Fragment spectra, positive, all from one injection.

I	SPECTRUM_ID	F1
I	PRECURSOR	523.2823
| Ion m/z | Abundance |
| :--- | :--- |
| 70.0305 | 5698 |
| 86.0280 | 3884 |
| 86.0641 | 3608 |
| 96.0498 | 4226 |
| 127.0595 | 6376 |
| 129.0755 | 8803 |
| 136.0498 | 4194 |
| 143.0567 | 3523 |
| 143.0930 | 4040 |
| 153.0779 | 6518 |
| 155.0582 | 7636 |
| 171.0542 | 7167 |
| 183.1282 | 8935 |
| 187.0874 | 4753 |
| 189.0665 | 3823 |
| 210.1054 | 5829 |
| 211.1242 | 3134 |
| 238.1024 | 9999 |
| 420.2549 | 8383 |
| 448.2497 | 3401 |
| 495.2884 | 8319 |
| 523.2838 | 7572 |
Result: Losses from the precursor: C2H5NO2 to 448.2497. Fragments with one fitting formula: 143.0930 C5H11N4O+. tR 138 s.

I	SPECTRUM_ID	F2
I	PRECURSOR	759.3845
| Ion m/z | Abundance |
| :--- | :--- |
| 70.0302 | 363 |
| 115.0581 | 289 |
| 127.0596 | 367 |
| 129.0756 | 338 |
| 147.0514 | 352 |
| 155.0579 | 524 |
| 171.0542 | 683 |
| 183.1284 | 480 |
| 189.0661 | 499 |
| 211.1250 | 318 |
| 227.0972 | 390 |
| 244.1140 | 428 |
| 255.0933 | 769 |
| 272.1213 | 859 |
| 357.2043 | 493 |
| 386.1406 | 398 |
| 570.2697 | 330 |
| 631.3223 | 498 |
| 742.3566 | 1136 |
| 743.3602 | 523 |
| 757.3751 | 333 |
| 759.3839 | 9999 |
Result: Losses from the precursor: NH3 to 742.3566. tR 141 s.

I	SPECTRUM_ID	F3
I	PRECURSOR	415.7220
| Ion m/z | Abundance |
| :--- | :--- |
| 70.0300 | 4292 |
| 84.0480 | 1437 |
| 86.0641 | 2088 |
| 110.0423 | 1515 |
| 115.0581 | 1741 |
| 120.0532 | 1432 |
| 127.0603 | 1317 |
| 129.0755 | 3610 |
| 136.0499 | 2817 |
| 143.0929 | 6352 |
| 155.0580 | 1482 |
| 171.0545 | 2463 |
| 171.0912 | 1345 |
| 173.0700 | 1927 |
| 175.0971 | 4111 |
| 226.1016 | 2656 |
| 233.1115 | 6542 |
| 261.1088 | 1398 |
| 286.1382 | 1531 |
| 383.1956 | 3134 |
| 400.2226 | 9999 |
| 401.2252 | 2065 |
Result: Fragments with one fitting formula: 171.0912 C11H11N2+, 143.0929 C5H11N4O+. tR 142 s.

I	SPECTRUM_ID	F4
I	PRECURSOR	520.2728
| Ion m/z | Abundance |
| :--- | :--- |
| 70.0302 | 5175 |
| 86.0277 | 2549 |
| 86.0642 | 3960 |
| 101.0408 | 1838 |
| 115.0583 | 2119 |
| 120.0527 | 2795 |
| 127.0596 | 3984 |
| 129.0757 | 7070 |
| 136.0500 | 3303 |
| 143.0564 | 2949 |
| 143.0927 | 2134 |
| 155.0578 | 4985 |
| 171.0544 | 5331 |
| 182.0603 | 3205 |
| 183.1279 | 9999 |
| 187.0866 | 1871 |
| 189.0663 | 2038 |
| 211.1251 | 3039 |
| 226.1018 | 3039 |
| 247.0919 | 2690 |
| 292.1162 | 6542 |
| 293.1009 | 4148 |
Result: Fragments with one fitting formula: 143.0927 C5H11N4O+, 136.0500 C6H6N3O+. tR 147 s.

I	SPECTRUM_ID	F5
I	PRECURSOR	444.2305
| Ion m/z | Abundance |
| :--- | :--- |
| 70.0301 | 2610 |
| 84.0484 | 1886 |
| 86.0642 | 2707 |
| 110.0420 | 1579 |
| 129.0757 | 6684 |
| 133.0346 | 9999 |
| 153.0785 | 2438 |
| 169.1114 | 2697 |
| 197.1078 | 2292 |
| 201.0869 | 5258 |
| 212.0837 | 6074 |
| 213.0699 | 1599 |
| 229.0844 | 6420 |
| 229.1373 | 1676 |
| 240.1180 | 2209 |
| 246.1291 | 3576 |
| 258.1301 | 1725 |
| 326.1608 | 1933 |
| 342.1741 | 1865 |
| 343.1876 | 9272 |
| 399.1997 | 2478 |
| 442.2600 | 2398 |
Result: Unknown. tR 155 s.

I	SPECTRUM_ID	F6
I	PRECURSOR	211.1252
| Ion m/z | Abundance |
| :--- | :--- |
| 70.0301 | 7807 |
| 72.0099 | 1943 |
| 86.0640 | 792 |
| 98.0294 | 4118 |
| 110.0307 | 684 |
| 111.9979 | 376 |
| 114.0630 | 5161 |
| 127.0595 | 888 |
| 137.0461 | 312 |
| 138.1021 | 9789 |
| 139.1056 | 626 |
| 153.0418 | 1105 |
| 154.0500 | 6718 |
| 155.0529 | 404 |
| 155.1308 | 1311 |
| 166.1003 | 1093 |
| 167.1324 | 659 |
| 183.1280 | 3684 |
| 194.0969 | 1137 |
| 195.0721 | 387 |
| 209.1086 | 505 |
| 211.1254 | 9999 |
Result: Unknown. tR 162 s.

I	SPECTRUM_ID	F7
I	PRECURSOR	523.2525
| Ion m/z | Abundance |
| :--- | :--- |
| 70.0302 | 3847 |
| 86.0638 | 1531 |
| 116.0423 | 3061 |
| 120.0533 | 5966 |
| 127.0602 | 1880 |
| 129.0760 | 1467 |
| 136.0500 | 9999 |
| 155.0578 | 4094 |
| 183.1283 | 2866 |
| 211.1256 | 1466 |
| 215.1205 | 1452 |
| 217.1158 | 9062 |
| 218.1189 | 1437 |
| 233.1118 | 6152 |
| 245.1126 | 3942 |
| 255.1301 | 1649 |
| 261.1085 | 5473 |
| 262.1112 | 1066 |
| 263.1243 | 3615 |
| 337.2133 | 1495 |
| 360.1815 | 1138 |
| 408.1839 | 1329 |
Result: Fragments with one fitting formula: 136.0500 C6H6N3O+. tR 180 s.

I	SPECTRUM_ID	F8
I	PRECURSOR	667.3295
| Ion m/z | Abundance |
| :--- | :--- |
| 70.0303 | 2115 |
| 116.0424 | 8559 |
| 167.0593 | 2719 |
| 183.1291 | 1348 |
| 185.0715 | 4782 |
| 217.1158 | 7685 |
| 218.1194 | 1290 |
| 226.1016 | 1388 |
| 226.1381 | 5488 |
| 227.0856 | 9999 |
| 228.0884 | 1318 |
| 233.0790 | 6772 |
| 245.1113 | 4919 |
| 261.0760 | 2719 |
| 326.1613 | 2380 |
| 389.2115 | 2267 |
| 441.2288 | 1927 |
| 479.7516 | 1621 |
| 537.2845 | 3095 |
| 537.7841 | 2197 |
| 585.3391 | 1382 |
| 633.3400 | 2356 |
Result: Losses from the precursor: H2S to 633.3400. tR 185 s.

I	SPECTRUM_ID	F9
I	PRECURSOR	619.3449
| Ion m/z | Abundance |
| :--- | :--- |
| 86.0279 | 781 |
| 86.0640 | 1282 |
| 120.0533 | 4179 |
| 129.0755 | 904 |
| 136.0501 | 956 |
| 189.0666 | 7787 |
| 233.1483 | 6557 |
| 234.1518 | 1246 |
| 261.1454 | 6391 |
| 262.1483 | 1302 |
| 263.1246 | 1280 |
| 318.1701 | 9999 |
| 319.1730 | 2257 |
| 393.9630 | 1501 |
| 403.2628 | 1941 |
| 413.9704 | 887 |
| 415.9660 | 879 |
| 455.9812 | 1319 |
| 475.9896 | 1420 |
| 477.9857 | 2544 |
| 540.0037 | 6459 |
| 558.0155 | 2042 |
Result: Fragments with one fitting formula: 136.0501 C6H6N3O+. tR 191 s.

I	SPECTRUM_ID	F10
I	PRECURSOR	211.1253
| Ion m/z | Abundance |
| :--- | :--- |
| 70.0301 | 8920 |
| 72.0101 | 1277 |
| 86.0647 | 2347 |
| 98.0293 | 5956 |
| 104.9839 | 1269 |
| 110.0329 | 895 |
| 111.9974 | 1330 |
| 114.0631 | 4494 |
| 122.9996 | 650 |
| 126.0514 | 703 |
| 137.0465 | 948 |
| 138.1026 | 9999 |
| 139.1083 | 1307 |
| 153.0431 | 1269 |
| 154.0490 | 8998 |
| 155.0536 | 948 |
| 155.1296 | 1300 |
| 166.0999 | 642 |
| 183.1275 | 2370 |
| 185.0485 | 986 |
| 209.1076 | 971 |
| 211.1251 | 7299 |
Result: No annotation. tR 237 s.

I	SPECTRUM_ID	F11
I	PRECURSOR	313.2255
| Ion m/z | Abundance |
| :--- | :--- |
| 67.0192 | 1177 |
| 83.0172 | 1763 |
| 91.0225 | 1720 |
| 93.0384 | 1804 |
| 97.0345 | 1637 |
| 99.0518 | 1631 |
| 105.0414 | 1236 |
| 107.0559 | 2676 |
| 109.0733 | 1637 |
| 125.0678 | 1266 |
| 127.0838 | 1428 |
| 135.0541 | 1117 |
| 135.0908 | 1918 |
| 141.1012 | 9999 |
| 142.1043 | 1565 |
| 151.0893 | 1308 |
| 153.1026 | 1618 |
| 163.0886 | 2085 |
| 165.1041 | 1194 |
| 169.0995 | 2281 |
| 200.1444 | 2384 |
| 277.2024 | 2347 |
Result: Fragments with one fitting formula: 153.1026 C8H13N2O+. tR 244 s.

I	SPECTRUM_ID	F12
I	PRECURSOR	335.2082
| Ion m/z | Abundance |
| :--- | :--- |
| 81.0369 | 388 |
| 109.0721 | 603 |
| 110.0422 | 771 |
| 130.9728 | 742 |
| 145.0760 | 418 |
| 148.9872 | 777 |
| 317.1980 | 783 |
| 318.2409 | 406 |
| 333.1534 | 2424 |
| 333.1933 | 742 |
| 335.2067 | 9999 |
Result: Losses from the precursor: H2O to 317.1980. Fragments with one fitting formula: 145.0760 C9H9N2+. tR 260 s.

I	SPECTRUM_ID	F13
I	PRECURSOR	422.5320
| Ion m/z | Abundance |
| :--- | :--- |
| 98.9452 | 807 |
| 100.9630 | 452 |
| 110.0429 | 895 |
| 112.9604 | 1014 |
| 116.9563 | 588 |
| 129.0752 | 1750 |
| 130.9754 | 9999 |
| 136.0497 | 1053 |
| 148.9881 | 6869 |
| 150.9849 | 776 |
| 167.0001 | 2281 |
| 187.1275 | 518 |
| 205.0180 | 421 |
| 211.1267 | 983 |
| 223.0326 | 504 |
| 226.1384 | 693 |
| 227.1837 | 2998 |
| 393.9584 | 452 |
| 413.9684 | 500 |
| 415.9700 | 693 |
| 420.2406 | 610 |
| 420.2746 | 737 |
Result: Reads as inorganic or metal-containing ion. tR 265 s.

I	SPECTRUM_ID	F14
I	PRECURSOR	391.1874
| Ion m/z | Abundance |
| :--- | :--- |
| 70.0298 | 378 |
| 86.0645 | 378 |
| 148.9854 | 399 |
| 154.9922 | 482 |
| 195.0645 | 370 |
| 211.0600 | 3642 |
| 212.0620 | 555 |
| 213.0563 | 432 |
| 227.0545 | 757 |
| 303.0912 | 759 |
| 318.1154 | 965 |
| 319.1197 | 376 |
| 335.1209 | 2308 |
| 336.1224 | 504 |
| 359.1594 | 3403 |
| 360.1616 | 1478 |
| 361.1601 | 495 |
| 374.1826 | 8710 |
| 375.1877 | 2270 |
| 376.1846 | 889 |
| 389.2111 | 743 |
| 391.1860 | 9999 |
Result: Candidate ion formulas, none certain: C20H27N2O6+ (score 0.18, explains 42%). Losses from the precursor: CH4O to 359.1594. tR 267 s.

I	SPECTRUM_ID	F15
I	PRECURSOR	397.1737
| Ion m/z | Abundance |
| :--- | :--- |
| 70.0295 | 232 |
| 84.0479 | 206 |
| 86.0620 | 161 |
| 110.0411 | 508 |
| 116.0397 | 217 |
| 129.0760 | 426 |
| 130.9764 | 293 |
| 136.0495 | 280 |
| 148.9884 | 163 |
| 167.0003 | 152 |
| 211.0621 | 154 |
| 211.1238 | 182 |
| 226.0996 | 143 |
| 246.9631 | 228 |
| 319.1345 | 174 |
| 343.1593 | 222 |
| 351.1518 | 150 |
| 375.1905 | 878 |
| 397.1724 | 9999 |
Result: Best ion formula, uncertain: C20H26N2NaO5+. A better scan would help confirm this. tR 276 s.

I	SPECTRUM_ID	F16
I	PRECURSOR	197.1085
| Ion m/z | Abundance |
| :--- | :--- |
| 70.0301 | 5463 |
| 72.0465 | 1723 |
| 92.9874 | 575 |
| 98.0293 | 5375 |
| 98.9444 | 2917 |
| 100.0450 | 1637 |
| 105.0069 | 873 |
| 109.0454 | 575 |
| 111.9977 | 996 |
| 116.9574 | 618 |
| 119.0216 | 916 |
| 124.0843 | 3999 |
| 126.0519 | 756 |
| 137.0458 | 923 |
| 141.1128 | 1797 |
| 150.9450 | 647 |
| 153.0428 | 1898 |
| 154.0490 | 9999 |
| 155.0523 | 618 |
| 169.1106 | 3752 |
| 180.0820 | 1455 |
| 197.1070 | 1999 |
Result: Losses from the precursor: NH3 to 180.0820. tR 281 s.

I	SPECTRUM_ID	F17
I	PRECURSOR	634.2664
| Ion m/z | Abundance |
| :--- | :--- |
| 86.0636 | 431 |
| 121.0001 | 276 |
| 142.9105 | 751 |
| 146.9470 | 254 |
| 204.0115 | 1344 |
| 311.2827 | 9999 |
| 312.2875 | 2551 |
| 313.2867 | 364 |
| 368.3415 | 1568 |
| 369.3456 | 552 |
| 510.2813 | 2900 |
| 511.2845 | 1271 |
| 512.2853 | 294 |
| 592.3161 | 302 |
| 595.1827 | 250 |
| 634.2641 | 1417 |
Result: Candidate ion formulas, none certain: C30H45NNaO10S+ (score 0.22, explains 65%). tR 336 s.

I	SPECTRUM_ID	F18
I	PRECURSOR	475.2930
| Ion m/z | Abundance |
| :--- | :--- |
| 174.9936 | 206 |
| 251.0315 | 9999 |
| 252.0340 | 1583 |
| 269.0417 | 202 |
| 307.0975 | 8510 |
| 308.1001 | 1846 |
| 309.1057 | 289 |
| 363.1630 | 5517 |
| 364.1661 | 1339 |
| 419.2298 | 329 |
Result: Best ion formula, uncertain: C26H35N8O+. This ion alone may not settle the call. Much of the strong signal is not assigned to this ion. tR 340 s.

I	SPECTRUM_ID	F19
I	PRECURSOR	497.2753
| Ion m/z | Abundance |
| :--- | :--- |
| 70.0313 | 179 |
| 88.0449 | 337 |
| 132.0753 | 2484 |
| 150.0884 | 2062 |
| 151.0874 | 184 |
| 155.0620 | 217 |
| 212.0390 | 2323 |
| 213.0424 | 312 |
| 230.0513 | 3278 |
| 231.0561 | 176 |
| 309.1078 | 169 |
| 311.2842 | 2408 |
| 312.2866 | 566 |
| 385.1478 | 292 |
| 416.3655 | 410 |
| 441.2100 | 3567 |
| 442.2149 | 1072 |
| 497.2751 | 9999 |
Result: Best ion formula, uncertain: C26H34N8NaO+. A better scan would help confirm this. tR 341 s.

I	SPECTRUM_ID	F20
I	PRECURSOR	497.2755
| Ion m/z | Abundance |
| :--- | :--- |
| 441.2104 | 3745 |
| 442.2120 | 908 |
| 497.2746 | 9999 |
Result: Best ion formula, uncertain: C27H37N4O5+. A better scan would help confirm this. tR 350 s.

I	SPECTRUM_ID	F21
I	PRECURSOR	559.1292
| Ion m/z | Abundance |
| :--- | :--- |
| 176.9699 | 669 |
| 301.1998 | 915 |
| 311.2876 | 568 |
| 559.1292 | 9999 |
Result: Best ion formula, uncertain: C26H25ClN6NaO3S+. A better scan would help confirm this. tR 372 s.

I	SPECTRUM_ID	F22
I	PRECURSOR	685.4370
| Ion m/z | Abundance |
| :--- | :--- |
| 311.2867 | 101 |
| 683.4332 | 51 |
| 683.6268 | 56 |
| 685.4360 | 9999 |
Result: Best ion formula, uncertain: C37H67O7P2+. A better scan would help confirm this. tR 434 s.

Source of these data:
Sample origin: Staphylococcus sp.
Mass spectrometer: impact HD
Preparation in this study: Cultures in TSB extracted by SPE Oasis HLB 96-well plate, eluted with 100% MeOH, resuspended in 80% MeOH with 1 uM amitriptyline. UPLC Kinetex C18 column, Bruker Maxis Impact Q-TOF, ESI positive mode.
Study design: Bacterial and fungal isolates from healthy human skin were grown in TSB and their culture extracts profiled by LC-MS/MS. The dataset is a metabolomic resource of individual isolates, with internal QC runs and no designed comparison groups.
Run details: extract: SPE HLB, 100% MeOH elution; setting: human skin isolate; medium: TSB; material: culture extract of skin isolate
Dataset: Human Skin Microbiome Isolates
MassIVE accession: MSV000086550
